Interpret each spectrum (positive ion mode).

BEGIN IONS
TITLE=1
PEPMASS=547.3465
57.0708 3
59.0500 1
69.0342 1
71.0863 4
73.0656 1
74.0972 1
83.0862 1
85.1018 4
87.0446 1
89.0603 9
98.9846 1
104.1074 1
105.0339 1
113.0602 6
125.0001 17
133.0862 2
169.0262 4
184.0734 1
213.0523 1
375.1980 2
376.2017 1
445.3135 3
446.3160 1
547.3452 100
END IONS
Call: Fragments with one fitting formula: 113.0602 C6H9O2+, 104.1074 C5H14NO+, 89.0603 C4H9O2+, 85.1018 C6H13+, 73.0656 C4H9O+, 71.0863 C5H11+, 57.0708 C4H9+. Eluted at 15.1 min.

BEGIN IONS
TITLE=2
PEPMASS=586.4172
89.0603 15 C4H9O2+ (piece *CCOCCO)
113.0601 3
133.0861 5
199.1694 100 C12H23O2+ (piece *CCOC(=O)CCCCCCCCC)
200.1727 14
END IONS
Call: Likely CCCCCCCCCC(=O)OCCOCCOCCOCCOCCOCCOCCOCCOCCO (C28H56O11, [M+NH4]+). Likely class: Fatty Acyls. Eluted at 15.1 min.
Possible structures for C28H56O11 [M+NH4]+ (probability): CCCCCCCCCC(=O)OCCOCCOCCOCCOCCOCCOCCOCCOCCO (72%); other (28%)

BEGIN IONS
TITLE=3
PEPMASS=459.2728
57.0708 21 C4H9+
71.0863 24 C5H11+
73.0656 4 C4H9O+
83.0861 4
85.1018 26 C6H13+
89.0603 47 C4H9O2+
98.9847 5 H4O4P+
125.0001 76 C2H6O4P+
133.0861 14
144.1020 8
169.0261 21 C4H10O5P+
236.1492 100
237.1525 12
357.2609 6
442.3524 8
END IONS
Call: C20H44O9P+; most likely C20H43O9P as [M+H]+. No structure assigned. Eluted at 15.1 min.
Possible structures for C20H43O9P [M+H]+ (probability): CCCCCCCCCCOCCOCCOCCOCCOCCOP(=O)(O)O (45%); other (55%)

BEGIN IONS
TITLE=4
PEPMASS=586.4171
89.0603 15 C4H9O2+ (piece *CCOCCO)
133.0861 5
199.1693 100 C12H23O2+ (piece *CCOC(=O)CCCCCCCCC)
200.1726 15
END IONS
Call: Likely CCCCCCCCCC(=O)OCCOCCOCCOCCOCCOCCOCCOCCOCCO (C28H56O11, [M+NH4]+). Likely class: Fatty Acyls. Eluted at 15.2 min.
Possible structures for C28H56O11 [M+NH4]+ (probability): CCCCCCCCCC(=O)OCCOCCOCCOCCOCCOCCOCCOCCOCCO (72%); other (28%)

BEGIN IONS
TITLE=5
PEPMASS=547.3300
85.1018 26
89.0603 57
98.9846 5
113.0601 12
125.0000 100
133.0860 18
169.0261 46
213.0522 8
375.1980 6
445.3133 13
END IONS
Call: Fragments with one fitting formula: 89.0603 C4H9O2+, 85.1018 C6H13+. Eluted at 15.1 min.

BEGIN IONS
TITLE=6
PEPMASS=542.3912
89.0603 11 C4H9O2+ (piece *CCOCCO)
133.0861 5
199.1694 100 C12H23O2+ (piece *CCOC(=O)CCCCCCCCC)
200.1727 13
END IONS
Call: Likely CCCCCCCCCC(=O)OCCOCCOCCOCCOCCOCCOCCOCCO (C26H52O10, [M+NH4]+). Eluted at 15.1 min.
Possible structures for C26H52O10 [M+NH4]+ (probability): CCCCCCCCCC(=O)OCCOCCOCCOCCOCCOCCOCCOCCO (70%); other (30%)

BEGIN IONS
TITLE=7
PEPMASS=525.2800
89.0603 10 C4H9O2+
113.0601 4 C6H9O2+
133.0860 4
199.1693 100 C12H23O2+
200.1726 13
323.0867 3
367.1127 16 C12H25NaO9P+
383.2766 10 C20H40NaO5+
445.3133 70 C22H46NaO7+ loss of HPO3
446.3168 18
507.2694 8 C22H45NaO9P+ loss of H2O
525.2802 28 precursor
END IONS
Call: [M+Na]+ of C22H47O10P; a weak lead is CCCCCCCCCCOCCOCCOCCOCCOCCOCCOP(=O)(O)O or something close to it. A better scan would help confirm this. Eluted at 15.2 min.
Possible structures for C22H47O10P [M+Na]+ (probability): CCCCCCCCCCOCCOCCOCCOCCOCCOCCOP(=O)(O)O (58%); other (42%)

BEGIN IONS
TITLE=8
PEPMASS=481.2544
89.0604 5 C4H9O2+
104.1075 4
113.0601 5 C6H9O2+
184.0736 5
185.1537 5 C11H21O2+
199.1693 30 C12H23O2+
200.1727 4
323.0865 18 C10H21NaO8P+
339.2506 8 C18H36NaO4+
383.2768 4
395.2768 6
401.2872 100 C20H42NaO6+ loss of HPO3
402.2904 25
403.2932 4
463.2428 3
481.2536 14 precursor
END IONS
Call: [M+Na]+ of C20H43O9P; a weak lead is CCCCCCCCCCOCCOCCOCCOCCOCCOP(=O)(O)O or something close to it. Likely class: Organic phosphoric acids and derivatives. Eluted at 15.1 min.
Possible structures for C20H43O9P [M+Na]+ (probability): CCCCCCCCCCOCCOCCOCCOCCOCCOP(=O)(O)O (63%); other (37%)

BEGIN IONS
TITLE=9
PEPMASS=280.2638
55.0551 23 C4H7+
57.0708 29 C4H9+
67.0550 47 C5H7+
69.0707 63 C5H9+
71.0863 18 C5H11+
81.0705 87 C6H9+
83.0862 61 C6H11+
86.0607 10 C4H8NO+
91.0549 12 C7H7+
93.0705 23 C7H9+
95.0861 100 C7H11+
97.0654 14 C6H9O+
97.1017 46 C7H13+
98.9847 31
100.0762 18 C5H10NO+
105.0703 13 C8H9+
107.0860 25 C8H11+
109.1016 64 C8H13+
111.0808 12 C7H11O+
111.1172 12 C8H15+
114.0918 15 C6H12NO+
119.0859 22 C9H11+
121.1015 26 C9H13+
123.1171 33 C9H15+
133.1014 32
135.1170 18 C10H15+
137.0962 9 C9H13O+
137.1326 12 C10H17+
147.1169 23 C11H15+
149.0234 33
149.1325 14 C11H17+
161.1324 18
163.1483 12 C12H19+
175.1483 12
245.2262 20 C18H29+ loss of H2O + NH3
263.2370 14 C18H31O+ loss of NH3
END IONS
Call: Ion formula C18H34NO+; adduct and structure open. Likely class: Fatty Acyls. Eluted at 15.1 min.

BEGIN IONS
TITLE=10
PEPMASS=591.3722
57.0708 2 C4H9+
59.0500 1 C3H7O+
71.0864 2 C5H11+
73.0656 1 C4H9O+
85.1018 3 C6H13+
87.0447 1 C4H7O2+
89.0603 6 C4H9O2+
98.9847 1
105.0339 1 C7H5O+
113.0601 3 C6H9O2+
125.0001 12
133.0862 1
169.0260 3
419.2243 2
489.3394 2 C24H50NaO8+
591.3712 100 precursor
END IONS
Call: [M+Na]+ of C28H56O11; best candidate, uncertain: CCCCCCCCCC(=O)OCCOCCOCCOCCOCCOCCOCCOCCOCCO. Another ion of the same compound would help confirm this. Eluted at 15.2 min.

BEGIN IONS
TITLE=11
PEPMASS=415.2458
57.0708 32 C4H9+
71.0863 36 C5H11+
73.0656 7 C4H9O+
83.0861 6 C6H11+
85.0291 10 C4H5O2+
85.1018 39 C6H13+
89.0603 96 C4H9O2+
90.0636 4
98.9847 11 H4O4P+
107.0707 3
119.0859 10 C9H11+
125.0001 100 C2H6O4P+
133.0861 19
169.0261 27 C4H10O5P+
177.1122 6 C8H17O4+
187.0367 4
231.0629 3
275.0887 3
END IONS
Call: Likely CCCCCCCCCCOCCOCCOCCOCCOP(=O)(O)O or a close isomer (C18H39O8P, [M+H]+). Likely class: Organic phosphoric acids and derivatives. Eluted at 15.1 min.
Possible structures for C18H39O8P [M+H]+ (probability): CCCCCCCCCCOCCOCCOCCOCCOP(=O)(O)O (72%); other (28%)

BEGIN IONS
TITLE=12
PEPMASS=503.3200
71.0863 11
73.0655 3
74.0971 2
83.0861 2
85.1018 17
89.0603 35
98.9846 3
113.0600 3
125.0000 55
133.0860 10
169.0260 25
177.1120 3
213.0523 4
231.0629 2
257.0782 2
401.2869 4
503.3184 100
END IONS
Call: Fragments with one fitting formula: 89.0603 C4H9O2+, 85.1018 C6H13+, 71.0863 C5H11+. Eluted at 15.1 min.

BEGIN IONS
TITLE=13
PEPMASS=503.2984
57.0708 23 C4H9+
71.0863 26 C5H11+
73.0656 6 C4H9O+
74.0971 4
83.0862 4
85.1018 28 C6H13+
87.0445 3
89.0603 57 C4H9O2+
98.9847 5 H4O4P+
113.0601 5 C6H9O2+
125.0001 100 C2H6O4P+
133.0861 13
169.0261 30 C4H10O5P+
213.0527 4
401.2875 8
END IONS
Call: [M+H]+ of C22H47O10P; a weak lead is CCCCCCCCCCOCCOCCOCCOCCOCCOCCOP(=O)(O)O or something close to it. Eluted at 15.1 min.
Possible structures for C22H47O10P [M+H]+ (probability): CCCCCCCCCCOCCOCCOCCOCCOCCOCCOP(=O)(O)O (58%); other (42%)

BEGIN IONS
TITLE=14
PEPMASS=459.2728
57.0708 21 C4H9+
71.0864 24 C5H11+
73.0656 4 C4H9O+
83.0862 3
85.1018 27 C6H13+
89.0604 49 C4H9O2+
98.9847 5 H4O4P+
125.0002 79 C2H6O4P+
133.0862 13
144.1020 9
162.1126 3
169.0261 23 C4H10O5P+
236.1492 100
237.1526 9
357.2608 6
442.3524 9
END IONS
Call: C20H44O9P+; most likely C20H43O9P as [M+H]+. No structure assigned. Eluted at 15.1 min.
Possible structures for C20H43O9P [M+H]+ (probability): CCCCCCCCCCOCCOCCOCCOCCOCCOP(=O)(O)O (45%); other (55%)

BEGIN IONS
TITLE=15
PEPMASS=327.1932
57.0708 46 C4H9+
69.0707 5 C5H9+
71.0864 50 C5H11+
73.0656 7 C4H9O+
74.0972 12
83.0862 9 C6H11+
85.1019 52 C6H13+
86.1051 4
89.0604 56 C4H9O2+
97.1017 4
98.9847 100 H4O4P+
99.1174 3
116.9953 4
119.0495 5 C8H7O+
125.0002 16 C2H6O4P+
187.0368 12 C4H12O6P+
END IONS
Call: Likely 2-(2-decoxyethoxy)ethyl dihydrogen phosphate, CCCCCCCCCCOCCOCCOP(=O)(O)O or a close isomer (C14H31O6P, [M+H]+). Likely class: Organic phosphoric acids and derivatives. Eluted at 15.1 min.
Possible structures for C14H31O6P [M+H]+ (probability): 2-(2-decoxyethoxy)ethyl dihydrogen phosphate, CCCCCCCCCCOCCOCCOP(=O)(O)O (72%); other (28%)

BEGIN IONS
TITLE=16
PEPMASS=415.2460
57.0708 32 C4H9+
71.0863 36 C5H11+
73.0655 6 C4H9O+
83.0862 5 C6H11+
85.0291 7 C4H5O2+
85.1018 38 C6H13+
89.0603 90 C4H9O2+
90.0636 5
98.9847 11 H4O4P+
107.0708 3
119.0859 11 C9H11+
125.0001 100 C2H6O4P+
133.0861 18
169.0262 26 C4H10O5P+
177.1123 5 C8H17O4+
187.0367 3
231.0628 3
313.2345 3
END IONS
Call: Likely CCCCCCCCCCOCCOCCOCCOCCOP(=O)(O)O or a close isomer (C18H39O8P, [M+H]+). Likely class: Organic phosphoric acids and derivatives. Eluted at 15.1 min.
Possible structures for C18H39O8P [M+H]+ (probability): CCCCCCCCCCOCCOCCOCCOCCOP(=O)(O)O (72%); other (28%)

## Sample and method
Species: Theonella swinhoei
Instrument: Q Exactive
Run details: strain: yellow chemotype
Study: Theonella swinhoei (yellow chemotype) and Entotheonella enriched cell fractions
